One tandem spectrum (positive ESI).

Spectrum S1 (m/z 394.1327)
{60.0445, 0.514} <C2H6NO+>
{67.0543, 0.273} <C5H7+>
{81.0696, 0.320} <C6H9+>
{93.0697, 0.375} <C7H9+>
{95.0852, 0.486} <C7H11+>
{122.0599, 0.311} <C7H8NO+>
{123.0439, 0.388} <C7H7O2+>
{150.0547, 0.313} <C8H8NO2+>
{151.0386, 0.597} <C8H7O3+>
{178.0492, 0.541} <C9H8NO3+>
{179.0334, 1.000} <C9H7O4+>
{196.0600, 0.402} <C9H10NO4+>
{238.0701, 0.341}
{313.1066, 0.346}
{316.1021, 0.329} <C13H18NO8+ (loss of C2H6O3)>
{341.1017, 0.306}
{358.1116, 0.362} <C15H20NO9+ (loss of 2 H2O)>
{376.1217, 0.562} <C15H22NO10+ (loss of H2O)>
Interpretation: Tentative composition C15H24NO11+. A better scan would help confirm this. Observed at 256 s.

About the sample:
Species: Mus musculus
Instrument: Q Exactive
Genotype: Baat knockout
Material: feces
Extract: 70% methanol
Project: BAAT knockout mouse metabolome
